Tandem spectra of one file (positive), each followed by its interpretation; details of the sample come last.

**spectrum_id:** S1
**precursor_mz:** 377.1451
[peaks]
377.146 (int. 100) [C17H21N4O6+ (precursor)]
243.089 (int. 27) [C12H11N4O2+]
172.086 (int. 18) [C10H10N3+]
331.213 (int. 11)
120.080 (int. 8) [C8H10N+]
149.057 (int. 8)
359.222 (int. 7)
137.074 (int. 6)
170.072 (int. 6) [C10H8N3+]
223.154 (int. 6)
151.096 (int. 6) [C6H15O4+]
367.241 (int. 6)
149.019 (int. 6) [C3H5N2O5+]
249.103 (int. 6) [C16H13N2O+]
375.119 (int. 5)
117.047 (int. 5)
198.067 (int. 5)
282.935 (int. 5)
199.049 (int. 5)
138.094 (int. 4)
177.088 (int. 4) [C6H13N2O4+]
323.204 (int. 4)
[M+H]+ of C17H20N4O6; best candidate, uncertain: Riboflavin, Cc1cc2nc3c(=O)[nH]c(=O)nc-3n(CC(O)C(O)C(O)CO)c2cc1C. Retention time: 139 s.
Chance of each structure for C17H20N4O6 [M+H]+: Riboflavin, Cc1cc2nc3c(=O)[nH]c(=O)nc-3n(CC(O)C(O)C(O)CO)c2cc1C 56% | Cc1ccc2c(nc3c(=O)[nH]c(=O)nc-3n2CC(O)C(O)C(O)CO)c1C 11% | Cc1cc2nc3[nH]c(=O)n(CC(O)C(O)C(O)CO)c(=O)c3nc2cc1C 3% | Cc1ccc2nc3c(=O)[nH]c(=O)nc-3n(CC(O)C(O)C(O)CO)c2c1C 3% | something else 27%

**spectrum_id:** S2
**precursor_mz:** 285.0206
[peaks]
156.012 (int. 100) [C6H6NO2S+ (*S(=O)(=O)c1ccc(N)cc1)]
285.020 (int. 52) [C10H10ClN4O2S+ (precursor)]
108.042 (int. 14)
130.016 (int. 13) [C4H5ClN3+ (*Nc1ccc(Cl)nn1)]
157.014 (int. 11)
92.050 (int. 8) [C6H6N+ (*c1ccc(N)cc1)]
109.051 (int. 5) [C4H5N4+]
260.933 (int. 5)
89.058 (int. 4)
240.248 (int. 3)
174.063 (int. 3)
132.017 (int. 3)
135.120 (int. 3)
182.016 (int. 3)
216.178 (int. 3)
86.093 (int. 3)
139.004 (int. 2)
120.010 (int. 2)
260.157 (int. 2)
152.060 (int. 2)
86.058 (int. 2)
244.908 (int. 2)
Likely Sulfachloropyridazine, Nc1ccc(S(=O)(=O)Nc2ccc(Cl)nn2)cc1 (C10H9ClN4O2S, [M+H]+). Retention time: 151 s.
Chance of each structure for C10H9ClN4O2S [M+H]+: Sulfachloropyridazine, Nc1ccc(S(=O)(=O)Nc2ccc(Cl)nn2)cc1 87% | Sulfaclozine, Nc1ccc(S(=O)(=O)Nc2cncc(Cl)n2)cc1 4% | something else 9%

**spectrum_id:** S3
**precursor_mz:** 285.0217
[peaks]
156.012 (int. 100) [C6H6NO2S+ (*S(=O)(=O)c1ccc(N)cc1)]
285.023 (int. 59) [C10H10ClN4O2S+ (precursor)]
108.044 (int. 13) [C6H6NO+]
92.049 (int. 9) [C6H6N+ (*c1ccc(N)cc1)]
155.988 (int. 8)
157.011 (int. 8)
197.018 (int. 5)
120.055 (int. 5) [C6H6N3+]
130.018 (int. 4)
82.932 (int. 4)
249.148 (int. 3)
253.104 (int. 3)
258.100 (int. 3)
267.916 (int. 3)
185.081 (int. 3)
86.098 (int. 3)
189.968 (int. 3)
195.945 (int. 3)
140.047 (int. 2)
180.071 (int. 2)
224.032 (int. 2)
268.261 (int. 2)
Likely Sulfachloropyridazine, Nc1ccc(S(=O)(=O)Nc2ccc(Cl)nn2)cc1 (C10H9ClN4O2S, [M+H]+). Likely class: Benzene and substituted derivatives. Retention time: 153 s.
Chance of each structure for C10H9ClN4O2S [M+H]+: Sulfachloropyridazine, Nc1ccc(S(=O)(=O)Nc2ccc(Cl)nn2)cc1 86% | Sulfaclozine, Nc1ccc(S(=O)(=O)Nc2cncc(Cl)n2)cc1 4% | something else 10%

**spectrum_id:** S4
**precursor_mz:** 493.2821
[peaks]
493.280 (int. 100) [C28H37N4O4+ (precursor)]
251.069 (int. 15)
265.089 (int. 12)
140.952 (int. 12)
464.258 (int. 11) [C27H34N3O4+ (loss of CH3N)]
155.118 (int. 10) [C8H15N2O+]
129.137 (int. 9)
240.171 (int. 9) [C12H22N3O2+]
230.203 (int. 6)
210.126 (int. 6)
136.076 (int. 6) [C8H10NO+]
407.054 (int. 6)
229.202 (int. 6) [C11H25N4O+]
86.095 (int. 5)
198.162 (int. 5)
223.074 (int. 5)
219.083 (int. 5)
476.261 (int. 5)
155.083 (int. 5) [C7H11N2O2+]
291.064 (int. 5) [C18H11O4+]
314.210 (int. 5)
171.053 (int. 5)
[M+H]+ of C28H36N4O4; a weak lead is O=C1C2c3cc(ccc3OC2c2ccc(O)cc2)C2CC(O)=NCCCN1CCCCNCCCN2 or something close to it. A better scan would help confirm this. Retention time: 147 s.
Chance of each structure for C28H36N4O4 [M+H]+: O=C1C2c3cc(ccc3OC2c2ccc(O)cc2)C2CC(O)=NCCCN1CCCCNCCCN2 34% | O=C1CC2NCCCNCCCCN(CCCN1)C(=O)C1c3c(cccc32)OC1c1ccc(O)cc1 10% | O=C1CC2NCCCNCCCCN(CCCN1)C(=O)C=Cc1ccc(O)c(c1)Oc1ccc2cc1 5% | something else 51%

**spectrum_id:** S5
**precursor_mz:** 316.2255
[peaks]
149.060 (int. 100) [C9H9O2+]
185.128 (int. 34) [C9H17N2O2+]
157.133 (int. 25) [C8H17N2O+]
86.097 (int. 13) [C5H12N+]
316.228 (int. 11)
85.031 (int. 7)
87.095 (int. 6)
149.022 (int. 6)
244.116 (int. 6)
132.101 (int. 6)
123.026 (int. 5)
105.031 (int. 5)
106.990 (int. 5)
175.028 (int. 5)
186.020 (int. 5)
229.962 (int. 5)
271.099 (int. 5)
211.076 (int. 5)
239.151 (int. 4)
311.056 (int. 4)
244.737 (int. 4)
246.188 (int. 4)
C15H30N3O4+; most likely C15H29N3O4 as [M+H]+. No structure assigned. A better scan would help confirm this. Retention time: 154 s.
Chance of each structure for C15H29N3O4 [M+H]+: Ala-Leu-Leu, CC(C)CC(NC(=O)C(CC(C)C)NC(=O)C(C)N)C(=O)O 10% | Ala-Leu-Ile, CCC(C)C(NC(=O)C(CC(C)C)NC(=O)C(C)N)C(=O)O 4% | Ala-Ile-Ile, CCC(C)C(NC(=O)C(NC(=O)C(C)N)C(C)CC)C(=O)O 3% | Ala-Ile-Leu, CCC(C)C(NC(=O)C(C)N)C(=O)NC(CC(C)C)C(=O)O 3% | something else 80%

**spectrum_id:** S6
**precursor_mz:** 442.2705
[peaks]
442.270 (int. 100) [C25H36N3O4+ (precursor)]
206.118 (int. 30) [C12H16NO2+]
207.120 (int. 5)
276.208 (int. 5) [C16H26N3O+]
294.216 (int. 5) [C16H28N3O2+]
205.134 (int. 4) [C12H17N2O+]
425.236 (int. 3)
426.239 (int. 2) [C24H32N3O4+ (loss of CH4)]
223.146 (int. 2) [C12H19N2O2+]
277.188 (int. 2)
278.193 (int. 2)
107.047 (int. 2)
208.121 (int. 1)
118.089 (int. 1)
320.088 (int. 1)
382.807 (int. 1)
437.726 (int. 1)
159.131 (int. 1)
186.998 (int. 1)
102.046 (int. 1)
134.999 (int. 1)
219.941 (int. 1)
C25H36N3O4+; most likely C25H35N3O4 as [M+H]+. No structure assigned. Likely class: Phenols. Retention time: 156 s.
Chance of each structure for C25H35N3O4 [M+H]+: NCCCCN(CCCNC(=O)CCc1ccc(O)cc1)C(=O)CCc1ccc(O)cc1 (in silico) 11% | O=C(CCc1ccc(O)cc1)NCCCCNCCCNC(=O)CCc1ccc(O)cc1 (in silico) 5% | something else 84%

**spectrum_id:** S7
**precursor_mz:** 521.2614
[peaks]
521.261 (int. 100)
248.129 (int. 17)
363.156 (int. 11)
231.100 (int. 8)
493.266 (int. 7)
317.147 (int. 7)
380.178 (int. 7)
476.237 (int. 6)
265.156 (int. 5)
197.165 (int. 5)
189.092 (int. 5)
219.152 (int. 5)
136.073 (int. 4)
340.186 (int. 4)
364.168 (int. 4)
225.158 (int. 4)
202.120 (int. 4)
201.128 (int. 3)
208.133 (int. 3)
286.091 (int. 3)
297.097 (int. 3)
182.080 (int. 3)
Neutral losses: CO to 493.266, CH3NO to 476.237. Retention time: 146 s.

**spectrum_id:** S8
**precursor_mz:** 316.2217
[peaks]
149.060 (int. 100) [C9H9O2+]
105.032 (int. 23)
157.134 (int. 21) [C8H17N2O+]
185.132 (int. 21) [C14H17+]
86.094 (int. 18)
150.065 (int. 11)
186.124 (int. 8) [C8H16N3O2+]
136.061 (int. 8) [C4H10NO4+]
158.144 (int. 7)
237.109 (int. 7)
284.872 (int. 7)
152.065 (int. 6)
108.997 (int. 6)
252.066 (int. 6)
233.045 (int. 5)
148.899 (int. 5)
124.073 (int. 5)
187.975 (int. 5)
261.954 (int. 5)
84.958 (int. 5)
277.101 (int. 4)
132.098 (int. 4)
C15H30N3O4+; most likely C15H29N3O4 as [M+H]+. No structure assigned. A better scan would help confirm this. Retention time: 152 s.
Chance of each structure for C15H29N3O4 [M+H]+: Ala-Leu-Leu, CC(C)CC(NC(=O)C(CC(C)C)NC(=O)C(C)N)C(=O)O 10% | Ala-Leu-Ile, CCC(C)C(NC(=O)C(CC(C)C)NC(=O)C(C)N)C(=O)O 4% | Ala-Ile-Ile, CCC(C)C(NC(=O)C(NC(=O)C(C)N)C(C)CC)C(=O)O 3% | Ala-Ile-Leu, CCC(C)C(NC(=O)C(C)N)C(=O)NC(CC(C)C)C(=O)O 3% | something else 80%

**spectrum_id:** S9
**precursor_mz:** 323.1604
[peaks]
182.081 (int. 100) [C9H12NO3+]
164.070 (int. 43) [C9H10NO2+]
124.075 (int. 24) [C7H10NO+]
136.075 (int. 8) [C8H10NO+]
183.080 (int. 8) [C13H11O+]
165.072 (int. 6)
323.159 (int. 6) [C16H23N2O5+ (precursor)]
Ion formula probably C16H23N2O5+. Retention time: 157 s.

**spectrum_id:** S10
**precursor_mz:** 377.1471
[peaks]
377.145 (int. 100) [C17H21N4O6+ (precursor)]
243.089 (int. 43)
172.085 (int. 23)
200.077 (int. 9)
341.224 (int. 7)
164.112 (int. 6)
216.077 (int. 5) [C11H10N3O2+]
244.096 (int. 5)
359.133 (int. 5) [C17H19N4O5+ (loss of H2O)]
149.060 (int. 5) [C9H9O2+]
295.197 (int. 5)
164.084 (int. 4)
200.128 (int. 4)
174.033 (int. 4)
323.198 (int. 4)
330.085 (int. 4)
217.088 (int. 4) [C13H13O3+]
167.934 (int. 3)
173.020 (int. 3) [C5H5N2O5+]
243.012 (int. 3)
245.075 (int. 3) [C9H13N2O6+]
139.080 (int. 3)
Likely Riboflavin, Cc1cc2nc3c(=O)[nH]c(=O)nc-3n(CC(O)C(O)C(O)CO)c2cc1C (C17H20N4O6, [M+H]+). Retention time: 137 s.
Chance of each structure for C17H20N4O6 [M+H]+: Riboflavin, Cc1cc2nc3c(=O)[nH]c(=O)nc-3n(CC(O)C(O)C(O)CO)c2cc1C 80% | Cc1cc2nc3[nH]c(=O)n(CC(O)C(O)C(O)CO)c(=O)c3nc2cc1C 6% | Cc1ccc2c(nc3c(=O)[nH]c(=O)nc-3n2CC(O)C(O)C(O)CO)c1C 5% | something else 9%

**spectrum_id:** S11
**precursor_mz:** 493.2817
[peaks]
493.281 (int. 100) [C28H37N4O4+ (precursor)]
251.069 (int. 10)
155.119 (int. 10) [C8H15N2O+]
464.257 (int. 5) [C27H34N3O4+ (loss of CH3N)]
465.255 (int. 5)
265.087 (int. 5) [C17H13O3+]
240.166 (int. 5)
247.073 (int. 5)
348.159 (int. 4) [C22H22NO3+]
223.075 (int. 4) [C15H11O2+]
169.136 (int. 3)
229.206 (int. 3)
219.082 (int. 3) [C16H11O+]
476.261 (int. 3)
251.108 (int. 3) [C17H15O2+]
323.144 (int. 2)
130.142 (int. 2)
84.081 (int. 2) [C5H10N+]
241.173 (int. 2)
253.078 (int. 2)
348.113 (int. 2)
280.138 (int. 2)
[M+H]+ of C28H36N4O4; a weak lead is O=C1C2c3cc(ccc3OC2c2ccc(O)cc2)C2CC(O)=NCCCN1CCCCNCCCN2 or something close to it. A better scan would help confirm this. Retention time: 149 s.
Chance of each structure for C28H36N4O4 [M+H]+: O=C1C2c3cc(ccc3OC2c2ccc(O)cc2)C2CC(O)=NCCCN1CCCCNCCCN2 34% | O=C1CC2NCCCNCCCCN(CCCN1)C(=O)C1c3c(cccc32)OC1c1ccc(O)cc1 10% | O=C1CC2NCCCNCCCCN(CCCN1)C(=O)C=Cc1ccc(O)c(c1)Oc1ccc2cc1 5% | something else 51%

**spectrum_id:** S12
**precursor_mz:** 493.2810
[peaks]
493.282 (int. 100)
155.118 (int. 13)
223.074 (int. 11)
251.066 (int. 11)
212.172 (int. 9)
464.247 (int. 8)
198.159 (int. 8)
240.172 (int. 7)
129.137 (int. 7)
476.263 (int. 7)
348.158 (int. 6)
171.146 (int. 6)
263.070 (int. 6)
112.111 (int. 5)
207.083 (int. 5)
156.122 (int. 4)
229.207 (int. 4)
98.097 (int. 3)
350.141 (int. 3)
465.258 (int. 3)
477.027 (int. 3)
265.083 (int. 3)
The ion is C28H37N4O4+. A better scan would help confirm this. Retention time: 148 s.

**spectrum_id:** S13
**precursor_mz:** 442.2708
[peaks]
442.270 (int. 100) [C25H36N3O4+ (precursor)]
206.119 (int. 31) [C12H16NO2+]
205.135 (int. 11) [C12H17N2O+]
425.248 (int. 7)
277.189 (int. 6)
276.206 (int. 4) [C16H26N3O+]
107.049 (int. 4) [C7H7O+]
207.120 (int. 3)
149.057 (int. 3)
223.146 (int. 3) [C12H19N2O2+]
220.135 (int. 2)
226.900 (int. 2)
345.412 (int. 2)
187.063 (int. 2)
263.190 (int. 2)
294.209 (int. 2)
123.052 (int. 2)
158.971 (int. 2)
382.427 (int. 2)
175.092 (int. 2)
426.249 (int. 2)
231.000 (int. 2)
Ion formula probably C25H36N3O4+. Retention time: 155 s.

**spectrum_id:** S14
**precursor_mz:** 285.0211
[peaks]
156.011 (int. 100) [C6H6NO2S+ (*S(=O)(=O)c1ccc(N)cc1)]
285.021 (int. 42) [C10H10ClN4O2S+ (precursor)]
108.044 (int. 29) [C6H6NO+]
92.050 (int. 18) [C6H6N+ (*c1ccc(N)cc1)]
157.018 (int. 11) [C4H5N4OS+]
159.007 (int. 7) [C4H4ClN4O+]
223.063 (int. 7)
109.065 (int. 6) [C7H9O+]
184.079 (int. 5)
139.114 (int. 5)
255.101 (int. 5)
217.078 (int. 5)
112.063 (int. 5)
85.089 (int. 5)
182.022 (int. 5)
255.189 (int. 5)
89.061 (int. 5)
170.071 (int. 5) [C10H8N3+]
136.080 (int. 4)
163.110 (int. 4)
169.095 (int. 4)
174.963 (int. 4) [C6H4ClO2S+]
Likely Sulfachloropyridazine, Nc1ccc(S(=O)(=O)Nc2ccc(Cl)nn2)cc1 (C10H9ClN4O2S, [M+H]+). Likely class: Benzene and substituted derivatives. Retention time: 151 s.
Chance of each structure for C10H9ClN4O2S [M+H]+: Sulfachloropyridazine, Nc1ccc(S(=O)(=O)Nc2ccc(Cl)nn2)cc1 84% | Sulfaclozine, Nc1ccc(S(=O)(=O)Nc2cncc(Cl)n2)cc1 4% | something else 12%

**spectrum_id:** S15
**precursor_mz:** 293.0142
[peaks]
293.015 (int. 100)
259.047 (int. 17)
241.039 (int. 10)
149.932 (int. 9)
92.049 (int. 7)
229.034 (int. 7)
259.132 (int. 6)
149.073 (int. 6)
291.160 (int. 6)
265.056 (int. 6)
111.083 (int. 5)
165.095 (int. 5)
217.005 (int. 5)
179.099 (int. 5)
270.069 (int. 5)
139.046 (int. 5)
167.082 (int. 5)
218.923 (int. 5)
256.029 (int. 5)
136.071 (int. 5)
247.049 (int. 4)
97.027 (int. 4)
Ion formula probably C9H10N4NaO2S2+. A better scan would help confirm this. Retention time: 134 s.

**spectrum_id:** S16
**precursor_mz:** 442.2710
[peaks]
442.270 (int. 100) [C25H36N3O4+ (precursor)]
206.119 (int. 63) [C12H16NO2+]
276.208 (int. 16) [C16H26N3O+]
207.119 (int. 15) [C16H15+]
277.192 (int. 15) [C16H25N2O2+]
205.133 (int. 10) [C12H17N2O+]
149.061 (int. 8)
220.130 (int. 7) [C8H18N3O4+]
425.248 (int. 6)
136.078 (int. 5)
215.136 (int. 5)
382.016 (int. 5)
426.243 (int. 4)
202.027 (int. 4)
137.060 (int. 4) [C8H9O2+]
204.022 (int. 4)
359.073 (int. 4)
87.041 (int. 4)
355.069 (int. 4)
428.265 (int. 3)
215.070 (int. 3) [C13H11O3+]
235.091 (int. 3)
Ion formula probably C25H36N3O4+. Retention time: 157 s.

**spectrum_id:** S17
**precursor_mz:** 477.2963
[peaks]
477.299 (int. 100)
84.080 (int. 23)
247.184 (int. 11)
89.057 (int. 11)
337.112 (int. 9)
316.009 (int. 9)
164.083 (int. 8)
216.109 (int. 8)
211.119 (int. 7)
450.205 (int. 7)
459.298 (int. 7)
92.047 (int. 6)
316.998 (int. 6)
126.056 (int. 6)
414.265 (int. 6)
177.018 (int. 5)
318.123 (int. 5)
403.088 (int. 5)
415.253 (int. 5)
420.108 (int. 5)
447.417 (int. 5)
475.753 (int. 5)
By mass alone: 84.080 C5H10N+. Commonly read as 84.080 (lysine or pipecolate immonium), though other structures fit. Retention time: 152 s.

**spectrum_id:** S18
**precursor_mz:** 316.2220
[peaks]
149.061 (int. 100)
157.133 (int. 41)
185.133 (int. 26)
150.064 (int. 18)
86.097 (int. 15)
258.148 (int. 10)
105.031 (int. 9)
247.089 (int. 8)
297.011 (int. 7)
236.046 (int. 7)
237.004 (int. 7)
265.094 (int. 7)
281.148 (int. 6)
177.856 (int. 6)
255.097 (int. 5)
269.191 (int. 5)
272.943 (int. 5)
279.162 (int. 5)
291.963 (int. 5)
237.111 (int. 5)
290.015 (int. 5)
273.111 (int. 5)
The ion is C15H30N3O4+. A better scan would help confirm this. Much of the strong signal is not assigned to this ion. Retention time: 152 s.

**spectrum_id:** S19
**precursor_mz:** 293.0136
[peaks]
293.015 (int. 100) [C9H10N4NaO2S2+ (precursor)]
139.040 (int. 14)
123.040 (int. 11)
140.048 (int. 9)
217.048 (int. 9)
119.044 (int. 6)
174.994 (int. 6) [C6H4N2NaOS+]
250.972 (int. 6)
268.943 (int. 6)
107.046 (int. 6) [C5H8NaO+]
254.028 (int. 5)
122.025 (int. 5)
182.993 (int. 5)
199.951 (int. 5)
165.056 (int. 5)
226.035 (int. 5)
268.995 (int. 5)
130.046 (int. 5)
267.047 (int. 5)
273.038 (int. 5)
207.024 (int. 4) [C9H7N2O2S+ (loss of H3N2NaS)]
291.087 (int. 4)
[M+Na]+ of C9H10N4O2S2; probably sulfamethizole, Cc1nnc(NS(=O)(=O)c2ccc(N)cc2)s1 or a near isomer. Likely class: Benzene and substituted derivatives. A better scan would help confirm this. Retention time: 133 s.
Chance of each structure for C9H10N4O2S2 [M+Na]+: sulfamethizole, Cc1nnc(NS(=O)(=O)c2ccc(N)cc2)s1 24% | something else 76%

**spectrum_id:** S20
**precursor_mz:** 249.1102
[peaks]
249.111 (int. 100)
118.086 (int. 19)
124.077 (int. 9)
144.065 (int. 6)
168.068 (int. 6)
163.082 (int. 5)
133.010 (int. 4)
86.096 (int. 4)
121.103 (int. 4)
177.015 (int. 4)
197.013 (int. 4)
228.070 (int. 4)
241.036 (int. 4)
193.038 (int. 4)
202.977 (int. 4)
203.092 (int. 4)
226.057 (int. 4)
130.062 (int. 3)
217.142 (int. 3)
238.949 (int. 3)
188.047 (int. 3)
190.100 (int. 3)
By mass alone: 118.086 C5H12NO2+, 86.096 C5H12N+. Commonly read as 86.096 (leucine or isoleucine immonium), though other structures fit. Retention time: 141 s.

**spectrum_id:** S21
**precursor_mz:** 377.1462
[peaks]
377.146 (int. 100) [C17H21N4O6+ (precursor)]
243.088 (int. 34)
244.090 (int. 6)
198.065 (int. 5) [C11H8N3O+]
172.085 (int. 4)
216.077 (int. 3) [C11H10N3O2+]
217.083 (int. 3) [C8H13N2O5+]
200.078 (int. 2)
244.138 (int. 2)
173.088 (int. 2)
359.138 (int. 2)
341.119 (int. 2)
190.097 (int. 2) [C10H12N3O+]
199.068 (int. 1)
295.188 (int. 1)
323.199 (int. 1)
260.953 (int. 1)
369.948 (int. 1)
99.044 (int. 1)
357.254 (int. 1)
145.078 (int. 1)
187.134 (int. 1)
Likely Riboflavin, Cc1cc2nc3c(=O)[nH]c(=O)nc-3n(CC(O)C(O)C(O)CO)c2cc1C (C17H20N4O6, [M+H]+). Likely class: Pteridines and derivatives. Retention time: 137 s.
Chance of each structure for C17H20N4O6 [M+H]+: Riboflavin, Cc1cc2nc3c(=O)[nH]c(=O)nc-3n(CC(O)C(O)C(O)CO)c2cc1C 90% | something else 10%

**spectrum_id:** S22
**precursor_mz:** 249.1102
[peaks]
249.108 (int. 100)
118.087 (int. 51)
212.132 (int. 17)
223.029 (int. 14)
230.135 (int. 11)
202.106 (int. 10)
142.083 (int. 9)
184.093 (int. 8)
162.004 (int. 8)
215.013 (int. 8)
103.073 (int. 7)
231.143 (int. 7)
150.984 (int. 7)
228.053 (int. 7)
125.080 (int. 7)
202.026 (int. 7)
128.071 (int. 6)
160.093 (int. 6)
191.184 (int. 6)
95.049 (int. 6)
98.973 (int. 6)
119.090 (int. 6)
Ion formula probably C12H18NaO4+. A better scan would help confirm this. Retention time: 142 s.

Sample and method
Source: Homo sapiens
Instrument: impact
Study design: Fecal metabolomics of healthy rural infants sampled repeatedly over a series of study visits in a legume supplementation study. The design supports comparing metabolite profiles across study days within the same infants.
Run details: extract: ethanol-water (9:1); clinical group: healthy; time: day 18; method: C18 reverse phase, ESI positive, Maxis Impact HD; material: feces
Title: Malawi Legume Study
